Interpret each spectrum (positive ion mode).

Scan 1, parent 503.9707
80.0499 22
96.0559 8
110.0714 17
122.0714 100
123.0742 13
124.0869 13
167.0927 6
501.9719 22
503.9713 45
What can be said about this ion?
Small ions: 167.0927 C7H11N4O+, 124.0869 C6H10N3+, 122.0714 C6H8N3+, 110.0714 C5H8N3+, 96.0559 C4H6N3+, 80.0499 C5H6N+. Possible markers: 110.0714 (histidine immonium). RT 5.7 min.

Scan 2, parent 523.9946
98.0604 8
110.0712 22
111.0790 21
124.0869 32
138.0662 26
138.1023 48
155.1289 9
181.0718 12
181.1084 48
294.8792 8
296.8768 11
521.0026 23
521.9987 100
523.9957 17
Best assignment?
Small ions: 155.1289 C7H15N4+, 138.1023 C7H12N3+, 138.0662 C6H8N3O+, 124.0869 C6H10N3+, 110.0712 C5H8N3+, 98.0604 C5H8NO+. Possible markers: 110.0712 (histidine immonium). RT 5.7 min.

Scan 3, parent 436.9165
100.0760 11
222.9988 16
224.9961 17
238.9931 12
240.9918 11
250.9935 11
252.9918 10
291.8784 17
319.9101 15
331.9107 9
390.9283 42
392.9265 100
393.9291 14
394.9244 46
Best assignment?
Losses from the precursor: CO2 to 392.9265. Small ions: 100.0760 C5H10NO+. RT 5.7 min.

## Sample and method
Organism: Aplysina (sponge)
This injection: material: frozen sponge tissue; extract: dichloromethane-methanol (1:1); setting: Florida Keys; method: C18 reversed phase, positive ESI, Bruker ImpactII Qq-TOF
Data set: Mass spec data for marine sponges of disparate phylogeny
